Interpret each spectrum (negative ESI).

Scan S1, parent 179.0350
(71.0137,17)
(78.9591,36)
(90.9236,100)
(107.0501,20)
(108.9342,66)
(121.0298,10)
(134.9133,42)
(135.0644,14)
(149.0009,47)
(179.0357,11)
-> C9H7O4-; most likely C9H8O4 as [M-H]-. No structure assigned. Some main peaks are unassigned, so the spectrum may be mixed. The spectrum may be mixed. It comes off at 3.0 min. Energy setting: 40.

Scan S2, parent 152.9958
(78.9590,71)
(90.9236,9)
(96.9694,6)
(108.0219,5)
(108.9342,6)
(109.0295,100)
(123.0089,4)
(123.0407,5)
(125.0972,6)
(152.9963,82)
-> Ion formula C3H6O5P-; adduct and structure open. Possibly formed in the source. It comes off at 3.0 min. Energy setting: 40.

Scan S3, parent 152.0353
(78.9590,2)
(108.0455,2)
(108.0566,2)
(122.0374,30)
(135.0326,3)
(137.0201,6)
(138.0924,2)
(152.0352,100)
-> C7H6NO3-; most likely C7H7NO3 as [M-H]-. No structure assigned. It comes off at 3.0 min. Energy setting: 40.

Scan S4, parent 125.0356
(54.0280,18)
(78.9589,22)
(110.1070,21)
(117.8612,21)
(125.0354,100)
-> Best ion formula, uncertain: C5H5N2O2-. It comes off at 3.0 min. Energy setting: 40.

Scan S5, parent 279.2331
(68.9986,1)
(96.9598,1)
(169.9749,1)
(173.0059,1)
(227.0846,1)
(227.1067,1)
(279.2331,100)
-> Best ion formula, uncertain: C18H31O2-. It comes off at 3.0 min. Energy setting: 40.

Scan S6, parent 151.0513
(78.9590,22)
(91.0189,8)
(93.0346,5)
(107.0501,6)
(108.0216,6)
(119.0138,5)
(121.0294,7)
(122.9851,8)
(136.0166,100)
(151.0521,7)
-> C7H7N2O2-; most likely C7H8N2O2 as [M-H]-. No structure assigned. Some main peaks are unassigned, so the spectrum may be mixed. It comes off at 3.0 min. Energy setting: 40.

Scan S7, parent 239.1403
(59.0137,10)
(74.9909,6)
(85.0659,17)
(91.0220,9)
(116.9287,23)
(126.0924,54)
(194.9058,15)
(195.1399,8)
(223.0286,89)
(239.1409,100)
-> Unassigned. The spectrum may be mixed. It comes off at 3.0 min. Energy setting: 40.

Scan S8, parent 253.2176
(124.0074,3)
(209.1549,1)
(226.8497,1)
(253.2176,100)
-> Best ion formula, uncertain: C16H29O2-. It comes off at 3.0 min. Energy setting: 40.

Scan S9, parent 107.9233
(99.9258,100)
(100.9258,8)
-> Reads as inorganic or metal-containing ion. It comes off at 3.0 min. Energy setting: 40.

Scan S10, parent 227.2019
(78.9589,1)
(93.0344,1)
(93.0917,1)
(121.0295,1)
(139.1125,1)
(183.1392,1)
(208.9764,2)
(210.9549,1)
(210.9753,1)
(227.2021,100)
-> C14H27O2-; most likely C14H28O2 as [M-H]-. No structure assigned. It comes off at 3.0 min. Energy setting: 40.

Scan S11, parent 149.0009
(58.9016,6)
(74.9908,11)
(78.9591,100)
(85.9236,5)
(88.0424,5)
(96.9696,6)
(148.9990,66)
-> Tentative formulas, best first: C4H6O4P- (55% of fragment height). It comes off at 3.0 min. Energy setting: 40.

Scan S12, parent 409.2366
(78.9591,58) <O3P->
(96.9695,5) <H2O4P->
(152.9959,100) <C3H6O5P->
(409.2370,15) <precursor>
-> Likely the lipid LPA 16:0 (C19H39O7P, [M-H]-). It comes off at 3.1 min. Energy setting: 40.

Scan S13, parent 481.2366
(78.9591,53) <O3P->
(96.9696,5) <H2O4P->
(152.9959,100) <C3H6O5P->
(171.0064,4) <C3H8O6P->
(256.2372,6)
(481.2357,6) <precursor>
-> C25H38O7P-; most likely C25H39O7P as [M-H]-. No structure assigned. Class: Glycerophospholipids. It comes off at 3.1 min. Energy setting: 40.

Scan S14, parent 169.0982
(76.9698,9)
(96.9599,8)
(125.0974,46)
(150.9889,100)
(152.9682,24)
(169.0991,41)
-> Ion formula C8H13N2O2-; adduct and structure open. Another ion of the same compound would help confirm this. The spectrum may be mixed. It comes off at 3.1 min. Energy setting: 40.

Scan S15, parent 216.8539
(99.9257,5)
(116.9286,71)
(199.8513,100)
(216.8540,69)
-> Reads as inorganic or metal-containing ion. It comes off at 3.1 min. Energy setting: 40.

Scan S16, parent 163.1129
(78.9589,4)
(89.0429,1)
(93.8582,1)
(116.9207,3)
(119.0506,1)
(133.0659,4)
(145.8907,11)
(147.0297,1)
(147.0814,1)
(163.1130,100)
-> C11H15O-; most likely C11H16O as [M-H]-. No structure assigned. The spectrum may be mixed. It comes off at 3.1 min. Energy setting: 40.

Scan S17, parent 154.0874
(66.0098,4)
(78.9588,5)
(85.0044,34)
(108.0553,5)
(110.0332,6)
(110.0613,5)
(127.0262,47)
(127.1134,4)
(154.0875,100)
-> Ion formula C8H12NO2-; adduct and structure open. Possibly formed in the source. It comes off at 3.1 min. Energy setting: 40.

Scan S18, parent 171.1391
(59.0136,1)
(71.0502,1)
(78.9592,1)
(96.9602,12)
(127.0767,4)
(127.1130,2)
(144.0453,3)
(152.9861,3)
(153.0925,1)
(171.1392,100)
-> C10H19O2-; most likely C10H20O2 as [M-H]-. No structure assigned. It comes off at 3.1 min. Energy setting: 40.

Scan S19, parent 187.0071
(79.9574,23)
(80.9651,4) <HO3S->
(107.0503,100) <C7H7O- (piece *Oc1ccc(C)cc1)>
(125.0970,5)
(143.0703,5)
(187.0072,63) <precursor>
-> Likely p-Cresol sulfate, Cc1ccc(OS(=O)(=O)O)cc1 (C7H8O4S, [M-H]-). Class: Organic sulfuric acids and derivatives. It comes off at 3.1 min. Energy setting: 40.
Ranked candidates for C7H8O4S [M-H]-: 0.73 p-Cresol sulfate, Cc1ccc(OS(=O)(=O)O)cc1 | 0.05 o-cresol sulfate, Cc1ccccc1OS(=O)(=O)O | 0.22 something else

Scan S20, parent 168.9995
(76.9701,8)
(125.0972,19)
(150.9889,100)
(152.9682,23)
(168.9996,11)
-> Reads as inorganic or metal-containing ion. A better scan would help confirm this. The spectrum may be mixed. It comes off at 3.1 min. Energy setting: 40.

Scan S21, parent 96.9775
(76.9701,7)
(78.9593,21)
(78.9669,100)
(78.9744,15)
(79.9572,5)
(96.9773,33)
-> Reads as inorganic or metal-containing ion. The spectrum may be mixed. It comes off at 3.1 min. Energy setting: 40.

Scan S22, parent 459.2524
(78.9591,24) <O3P->
(152.9959,25) <C3H6O5P->
(179.0112,6) <C5H8O5P->
(279.2333,100) <C18H31O2->
(459.2527,33) <precursor>
-> Best ion formula, uncertain: C23H40O7P-. It comes off at 3.1 min. Energy setting: 40.

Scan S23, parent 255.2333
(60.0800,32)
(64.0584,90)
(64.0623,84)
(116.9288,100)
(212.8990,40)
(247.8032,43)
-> Best ion formula, uncertain: C16H31O2-. Possibly formed in the source. Some main peaks are unassigned, so the spectrum may be mixed. It comes off at 3.1 min. Energy setting: 40.

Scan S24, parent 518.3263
(78.9591,22) <O3P->
(238.0853,8) <C8H17NO5P->
(279.2333,100) <C18H31O2->
(293.2487,18) <C19H33O2->
(518.3272,29) <precursor>
-> A weak lead: LPC 18:2, C26H50NO7P, [M-H]-. It comes off at 3.1 min. Energy setting: 40.

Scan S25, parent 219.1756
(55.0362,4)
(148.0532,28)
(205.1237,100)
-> Best ion formula, uncertain: C15H23O-. Some main peaks are unassigned, so the spectrum may be mixed. It comes off at 3.1 min. Energy setting: 40.

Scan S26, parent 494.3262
(78.9591,16) <O3P->
(152.9960,4) <C3H6O5P->
(238.0851,6) <C8H17NO5P->
(255.2334,100) <C16H31O2->
(494.3262,26) <precursor>
-> C24H49NO7P-; most likely C24H50NO7P as [M-H]-. No structure assigned. Class: Glycerophospholipids. It comes off at 3.1 min. Energy setting: 40.

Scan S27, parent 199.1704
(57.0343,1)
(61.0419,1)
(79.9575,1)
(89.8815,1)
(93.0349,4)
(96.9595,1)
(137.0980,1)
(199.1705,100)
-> C12H23O2-; most likely C12H24O2 as [M-H]-. No structure assigned. It comes off at 3.1 min. Energy setting: 40.

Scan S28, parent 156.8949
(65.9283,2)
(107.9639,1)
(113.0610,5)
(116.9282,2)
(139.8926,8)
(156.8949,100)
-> Reads as inorganic or metal-containing ion. The spectrum may be mixed. It comes off at 3.1 min. Energy setting: 40.

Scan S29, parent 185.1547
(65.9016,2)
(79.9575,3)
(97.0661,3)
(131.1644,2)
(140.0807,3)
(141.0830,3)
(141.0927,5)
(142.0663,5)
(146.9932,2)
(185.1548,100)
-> C11H21O2-; most likely C11H22O2 as [M-H]-. No structure assigned. The spectrum may be mixed. It comes off at 3.1 min. Energy setting: 40.

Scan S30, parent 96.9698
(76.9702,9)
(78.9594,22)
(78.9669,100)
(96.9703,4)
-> Reads as inorganic or metal-containing ion. The spectrum may be mixed. It comes off at 3.1 min. Energy setting: 40.

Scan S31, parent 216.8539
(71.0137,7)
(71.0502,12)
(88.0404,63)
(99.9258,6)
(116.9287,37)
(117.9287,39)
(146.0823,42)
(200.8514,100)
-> Reads as inorganic or metal-containing ion. It comes off at 3.1 min. Energy setting: 40.

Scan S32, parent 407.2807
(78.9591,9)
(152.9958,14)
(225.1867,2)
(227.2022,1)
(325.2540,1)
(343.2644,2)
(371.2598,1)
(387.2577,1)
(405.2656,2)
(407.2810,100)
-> Best ion formula, uncertain: C24H39O5-. It comes off at 3.1 min. Energy setting: 40.

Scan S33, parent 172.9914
(79.9574,12)
(93.0346,100) <C6H5O- (piece *Oc1ccccc1)>
(154.9474,42)
(172.9915,69) <precursor>
-> Likely Phenylsulfate, O=S(=O)(O)Oc1ccccc1 (C6H6O4S, [M-H]-). Class: Organic sulfuric acids and derivatives. It comes off at 3.1 min. Energy setting: 40.
Ranked candidates for C6H6O4S [M-H]-: 0.89 Phenylsulfate, O=S(=O)(O)Oc1ccccc1 | 0.11 something else

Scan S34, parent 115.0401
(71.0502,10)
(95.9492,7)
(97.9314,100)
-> C5H7O3-; most likely C5H8O3 as [M-H]-. No structure assigned. The spectrum may be mixed. It comes off at 3.1 min. Energy setting: 40.

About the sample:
Instrument: Thermo Q Exactive HF-X Orbitrap
Method: negative ion data-dependent MS/MS
Run type: pooled QC
Run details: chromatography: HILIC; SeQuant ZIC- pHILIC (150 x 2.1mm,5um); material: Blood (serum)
Dataset: Aromatic Microbial Metabolite Hippuric Acid Potentiates Pro-Inflammatory Responses in Macrophages through TLR-MyD88 Signaling and Lipid Remodeling - Non-targeted metabolomics of C57BL/6 mice infected with Escherichia coli
